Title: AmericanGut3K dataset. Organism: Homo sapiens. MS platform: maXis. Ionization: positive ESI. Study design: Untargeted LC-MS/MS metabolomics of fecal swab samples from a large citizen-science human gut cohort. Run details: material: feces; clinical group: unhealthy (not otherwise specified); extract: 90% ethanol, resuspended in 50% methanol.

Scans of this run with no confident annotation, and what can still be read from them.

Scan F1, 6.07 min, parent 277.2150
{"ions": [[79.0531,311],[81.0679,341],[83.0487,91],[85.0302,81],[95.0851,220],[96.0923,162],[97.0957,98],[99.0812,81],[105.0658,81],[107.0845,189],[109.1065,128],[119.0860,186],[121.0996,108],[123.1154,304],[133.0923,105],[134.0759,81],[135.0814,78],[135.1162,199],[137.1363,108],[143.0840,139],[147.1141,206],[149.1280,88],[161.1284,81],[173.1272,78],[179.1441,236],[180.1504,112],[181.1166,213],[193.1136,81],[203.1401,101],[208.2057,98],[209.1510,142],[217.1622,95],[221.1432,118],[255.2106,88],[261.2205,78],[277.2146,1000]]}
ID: Composition C18H29O2+; not identified further.

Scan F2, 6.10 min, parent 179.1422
{"ions": [[79.0544,123,"C6H7+"],[81.0327,33,"C5H5O+"],[81.0691,113,"C6H9+"],[83.0407,23],[83.0842,24,"C6H11+"],[91.0529,103,"C7H7+"],[93.0704,64,"C7H9+"],[95.0847,167,"C7H11+"],[97.0653,77,"C6H9O+"],[105.0703,37,"C8H9+"],[107.0813,24],[109.1014,39,"C8H13+"],[119.0507,74],[119.0805,45],[133.0993,111,"C10H13+"],[137.0951,35,"C9H13O+"],[151.1500,23],[160.0882,25],[161.1302,135,"C12H17+"],[162.1313,44],[179.1415,1000,"C12H19O+ (precursor)"]]}
ID: Composition C12H19O+; not identified further. A better scan would help confirm this.
Candidates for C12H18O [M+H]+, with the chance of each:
- Bicyclo[4.3.0]nonan-2-one, 8-isopropylidene-, CC(C)=C1CC2CCCC(=O)C2C1 (0.06)
- 3-[(5R)-5-prop-1-en-2-ylcyclohexen-1-yl]propanal, C=C(C)C1CCC=C(CCC=O)C1 (0.03)
- 2-(2-methyl-5-prop-1-en-2-ylcyclohex-2-en-1-yl)acetaldehyde, C=C(C)C1CC=C(C)C(CC=O)C1 (0.03)
- other (0.88)

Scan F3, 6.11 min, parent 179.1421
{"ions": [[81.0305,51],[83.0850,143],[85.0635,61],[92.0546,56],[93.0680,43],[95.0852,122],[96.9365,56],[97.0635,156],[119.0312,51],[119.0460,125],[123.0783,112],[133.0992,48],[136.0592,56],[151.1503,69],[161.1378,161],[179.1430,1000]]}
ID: Tentative composition C12H19O+. May be an in-source fragment.

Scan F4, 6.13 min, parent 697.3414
{"ions": [[89.0588,52,"C4H9O2+"],[95.0836,21],[107.0882,18],[121.0632,20,"C8H9O+"],[129.0664,20],[133.0853,59,"C6H13O3+"],[143.0851,22,"C11H11+"],[159.1157,25,"C12H15+"],[161.1328,18,"C12H17+"],[171.1180,18],[173.1320,44,"C13H17+"],[177.1073,40],[185.1341,27],[187.1473,20,"C14H19+"],[199.1484,17,"C15H19+"],[255.2088,61],[256.2093,30],[315.2354,26],[337.2143,18],[397.2356,39,"C23H34NaO4+"],[457.2576,71],[458.2555,17],[515.3031,19,"C23H47O12+"],[517.2798,92,"C22H45O13+"],[518.2828,23],[577.2969,137],[578.3062,59],[636.3444,20],[637.3227,216,"C33H49O12+"],[638.3254,96],[639.3264,31],[689.1118,22],[695.3704,141],[695.4453,47],[695.7849,31],[697.3405,1000,"C33H54NaO14+ (precursor)"]]}
ID: Tentative composition C33H54NaO14+. A better scan would help confirm this.

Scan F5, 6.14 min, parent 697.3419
{"ions": [[89.0588,74,"C4H9O2+"],[119.0856,24,"C9H11+"],[121.0640,28,"C8H9O+"],[133.0855,135,"C6H13O3+"],[155.1007,25],[165.0849,27],[166.0921,43],[173.1293,34],[177.1117,51,"C8H17O4+"],[199.1266,27],[199.1482,26,"C15H19+"],[221.1375,25,"C10H21O5+"],[232.1247,24],[247.2034,28],[255.2101,45,"C19H27+"],[282.2823,25],[291.2267,35,"C17H32NaO2+"],[315.2315,25,"C21H31O2+"],[333.2255,22,"C17H33O6+"],[337.2159,28,"C23H29O2+"],[397.2318,49,"C23H34NaO4+"],[451.2425,31],[457.2491,27],[515.3052,33,"C23H47O12+"],[517.2711,58,"C27H42NaO8+"],[518.2763,43],[575.3223,22],[577.2962,121],[578.3054,59],[637.3170,265],[638.3203,79],[694.3381,32],[694.7793,47],[695.3575,110],[695.4460,36],[697.3409,1000,"C33H54NaO14+ (precursor)"]]}
ID: Tentative composition C33H54NaO14+. A better scan would help confirm this.

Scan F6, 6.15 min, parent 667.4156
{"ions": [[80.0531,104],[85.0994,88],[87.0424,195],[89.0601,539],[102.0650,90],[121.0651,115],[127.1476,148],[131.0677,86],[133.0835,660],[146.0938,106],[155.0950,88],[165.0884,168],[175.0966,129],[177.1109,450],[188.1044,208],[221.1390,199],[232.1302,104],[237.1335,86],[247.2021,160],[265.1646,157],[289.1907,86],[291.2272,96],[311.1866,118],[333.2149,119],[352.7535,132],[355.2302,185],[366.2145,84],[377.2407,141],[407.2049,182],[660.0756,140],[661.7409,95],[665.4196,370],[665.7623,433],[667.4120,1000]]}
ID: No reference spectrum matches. No formula scored well. Low-mass fragments fit 127.1476 C9H19+, 121.0651 C8H9O+, 89.0601 C4H9O2+, 87.0424 C4H7O2+, 85.0994 C6H13+. Possible markers: 89.0601 (polyethylene glycol unit).

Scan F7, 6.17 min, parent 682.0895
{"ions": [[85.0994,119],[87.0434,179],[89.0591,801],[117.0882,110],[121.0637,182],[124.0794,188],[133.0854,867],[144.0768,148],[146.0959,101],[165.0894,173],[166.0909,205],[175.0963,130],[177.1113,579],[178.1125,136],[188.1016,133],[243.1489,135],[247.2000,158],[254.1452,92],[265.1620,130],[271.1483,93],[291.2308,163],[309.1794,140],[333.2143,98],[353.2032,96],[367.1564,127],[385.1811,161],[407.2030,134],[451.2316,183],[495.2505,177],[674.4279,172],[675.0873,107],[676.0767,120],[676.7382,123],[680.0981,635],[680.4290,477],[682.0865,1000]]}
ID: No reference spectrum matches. No formula scored well. Low-mass fragments fit 146.0959 C10H12N+, 89.0591 C4H9O2+, 87.0434 C4H7O2+, 85.0994 C6H13+. Possible markers: 89.0591 (polyethylene glycol unit).

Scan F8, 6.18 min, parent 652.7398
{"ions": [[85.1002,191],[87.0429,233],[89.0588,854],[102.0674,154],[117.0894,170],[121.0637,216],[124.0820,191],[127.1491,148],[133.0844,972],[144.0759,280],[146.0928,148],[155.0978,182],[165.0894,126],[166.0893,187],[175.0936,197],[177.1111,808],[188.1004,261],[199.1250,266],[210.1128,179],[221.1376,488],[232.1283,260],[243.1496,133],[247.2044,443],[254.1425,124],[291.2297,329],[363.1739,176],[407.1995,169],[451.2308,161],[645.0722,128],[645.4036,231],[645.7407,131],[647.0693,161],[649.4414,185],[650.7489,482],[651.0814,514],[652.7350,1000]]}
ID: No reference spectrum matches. No formula scored well. Low-mass fragments fit 89.0588 C4H9O2+, 87.0429 C4H7O2+, 85.1002 C6H13+. Possible markers: 89.0588 (polyethylene glycol unit).

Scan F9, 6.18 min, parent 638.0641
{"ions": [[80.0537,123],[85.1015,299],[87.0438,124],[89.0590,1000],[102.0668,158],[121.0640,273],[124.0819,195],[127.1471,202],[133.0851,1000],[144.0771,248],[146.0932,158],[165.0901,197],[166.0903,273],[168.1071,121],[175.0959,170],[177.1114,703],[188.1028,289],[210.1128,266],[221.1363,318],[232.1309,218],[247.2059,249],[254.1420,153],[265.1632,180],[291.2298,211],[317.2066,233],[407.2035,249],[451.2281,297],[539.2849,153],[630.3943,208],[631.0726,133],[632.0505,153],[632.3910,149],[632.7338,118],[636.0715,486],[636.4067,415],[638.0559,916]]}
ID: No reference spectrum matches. No formula scored well. Low-mass fragments fit 127.1471 C9H19+, 89.0590 C4H9O2+, 87.0438 C4H7O2+, 85.1015 C6H13+. Possible markers: 89.0590 (polyethylene glycol unit).

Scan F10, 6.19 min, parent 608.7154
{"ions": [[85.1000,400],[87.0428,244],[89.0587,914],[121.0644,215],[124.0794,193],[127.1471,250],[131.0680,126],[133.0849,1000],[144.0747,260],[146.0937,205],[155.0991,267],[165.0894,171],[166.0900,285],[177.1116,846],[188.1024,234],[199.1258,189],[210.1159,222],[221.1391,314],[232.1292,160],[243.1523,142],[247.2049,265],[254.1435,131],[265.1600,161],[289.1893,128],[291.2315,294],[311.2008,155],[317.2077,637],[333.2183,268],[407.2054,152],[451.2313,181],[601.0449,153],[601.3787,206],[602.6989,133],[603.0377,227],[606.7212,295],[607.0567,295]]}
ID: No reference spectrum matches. No formula scored well. Low-mass fragments fit 144.0747 C5H10N3O2+, 127.1471 C9H19+, 89.0587 C4H9O2+, 87.0428 C4H7O2+, 85.1000 C6H13+. Possible markers: 89.0587 (polyethylene glycol unit).

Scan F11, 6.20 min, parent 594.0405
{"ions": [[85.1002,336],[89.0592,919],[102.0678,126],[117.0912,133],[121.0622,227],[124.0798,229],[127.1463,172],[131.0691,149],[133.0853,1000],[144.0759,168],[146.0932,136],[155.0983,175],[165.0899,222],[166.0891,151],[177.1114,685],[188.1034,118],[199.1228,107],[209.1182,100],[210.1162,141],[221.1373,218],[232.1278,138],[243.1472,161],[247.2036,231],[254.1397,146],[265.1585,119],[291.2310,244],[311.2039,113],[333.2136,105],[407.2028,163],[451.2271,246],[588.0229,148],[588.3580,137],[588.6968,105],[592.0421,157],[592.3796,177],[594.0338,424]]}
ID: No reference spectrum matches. No formula scored well. Low-mass fragments fit 127.1463 C9H19+, 117.0912 C6H13O2+, 89.0592 C4H9O2+, 85.1002 C6H13+. Possible markers: 89.0592 (polyethylene glycol unit).

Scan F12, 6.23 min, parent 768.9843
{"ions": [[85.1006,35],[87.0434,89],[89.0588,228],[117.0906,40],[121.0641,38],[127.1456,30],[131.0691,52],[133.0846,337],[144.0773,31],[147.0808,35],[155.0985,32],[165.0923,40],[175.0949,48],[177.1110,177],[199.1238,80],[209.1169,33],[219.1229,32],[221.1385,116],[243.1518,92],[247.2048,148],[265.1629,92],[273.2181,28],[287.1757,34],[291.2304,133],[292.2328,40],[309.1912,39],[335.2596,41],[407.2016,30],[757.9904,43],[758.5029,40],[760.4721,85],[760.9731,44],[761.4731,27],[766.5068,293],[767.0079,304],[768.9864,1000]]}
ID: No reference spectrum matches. No formula scored well. Low-mass fragments fit 89.0588 C4H9O2+, 87.0434 C4H7O2+, 85.1006 C6H13+. Possible markers: 89.0588 (polyethylene glycol unit).

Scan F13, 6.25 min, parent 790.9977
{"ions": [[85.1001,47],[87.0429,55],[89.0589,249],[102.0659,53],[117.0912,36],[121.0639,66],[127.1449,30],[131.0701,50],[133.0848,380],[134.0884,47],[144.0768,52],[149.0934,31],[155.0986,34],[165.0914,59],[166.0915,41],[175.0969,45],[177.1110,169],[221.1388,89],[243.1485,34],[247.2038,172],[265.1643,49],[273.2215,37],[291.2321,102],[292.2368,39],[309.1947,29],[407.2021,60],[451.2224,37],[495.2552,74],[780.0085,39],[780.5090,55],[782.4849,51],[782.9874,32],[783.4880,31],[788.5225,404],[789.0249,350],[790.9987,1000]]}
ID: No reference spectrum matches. No formula scored well. Low-mass fragments fit 117.0912 C6H13O2+, 89.0589 C4H9O2+, 87.0429 C4H7O2+, 85.1001 C6H13+. Possible markers: 89.0589 (polyethylene glycol unit).

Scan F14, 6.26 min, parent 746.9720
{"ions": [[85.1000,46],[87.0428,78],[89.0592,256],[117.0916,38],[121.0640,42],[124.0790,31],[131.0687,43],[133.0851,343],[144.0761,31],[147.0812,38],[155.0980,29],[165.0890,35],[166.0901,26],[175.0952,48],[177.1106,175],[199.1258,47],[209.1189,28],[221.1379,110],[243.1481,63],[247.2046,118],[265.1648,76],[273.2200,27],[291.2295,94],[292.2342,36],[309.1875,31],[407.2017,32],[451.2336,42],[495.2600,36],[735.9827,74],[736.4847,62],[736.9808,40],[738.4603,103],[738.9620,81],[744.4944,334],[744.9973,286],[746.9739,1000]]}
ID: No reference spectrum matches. No formula scored well. Low-mass fragments fit 117.0916 C6H13O2+, 89.0592 C4H9O2+, 87.0428 C4H7O2+, 85.1000 C6H13+. Possible markers: 89.0592 (polyethylene glycol unit).

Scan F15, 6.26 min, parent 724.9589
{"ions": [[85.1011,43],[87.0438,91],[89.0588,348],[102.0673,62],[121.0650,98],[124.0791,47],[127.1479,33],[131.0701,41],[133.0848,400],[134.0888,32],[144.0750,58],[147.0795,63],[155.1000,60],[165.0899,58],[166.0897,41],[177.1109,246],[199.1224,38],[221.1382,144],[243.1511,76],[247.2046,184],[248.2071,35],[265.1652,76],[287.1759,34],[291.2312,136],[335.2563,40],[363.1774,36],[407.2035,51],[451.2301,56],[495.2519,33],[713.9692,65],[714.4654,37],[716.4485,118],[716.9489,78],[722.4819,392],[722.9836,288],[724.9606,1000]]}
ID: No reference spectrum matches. No formula scored well. Low-mass fragments fit 144.0750 C5H10N3O2+, 127.1479 C9H19+, 121.0650 C8H9O+, 89.0588 C4H9O2+, 87.0438 C4H7O2+, 85.1011 C6H13+. Possible markers: 89.0588 (polyethylene glycol unit).

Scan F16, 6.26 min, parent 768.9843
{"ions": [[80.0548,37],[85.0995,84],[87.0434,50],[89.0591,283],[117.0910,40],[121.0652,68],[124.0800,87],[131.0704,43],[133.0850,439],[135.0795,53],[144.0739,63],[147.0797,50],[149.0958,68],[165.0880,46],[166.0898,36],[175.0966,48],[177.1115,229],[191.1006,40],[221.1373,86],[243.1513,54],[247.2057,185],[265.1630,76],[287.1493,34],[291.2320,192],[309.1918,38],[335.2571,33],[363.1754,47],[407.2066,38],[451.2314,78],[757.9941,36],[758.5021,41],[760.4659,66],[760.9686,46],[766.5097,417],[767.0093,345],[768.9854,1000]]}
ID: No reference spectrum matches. No formula scored well. Low-mass fragments fit 121.0652 C8H9O+, 117.0910 C6H13O2+, 89.0591 C4H9O2+, 87.0434 C4H7O2+, 85.0995 C6H13+. Possible markers: 89.0591 (polyethylene glycol unit).
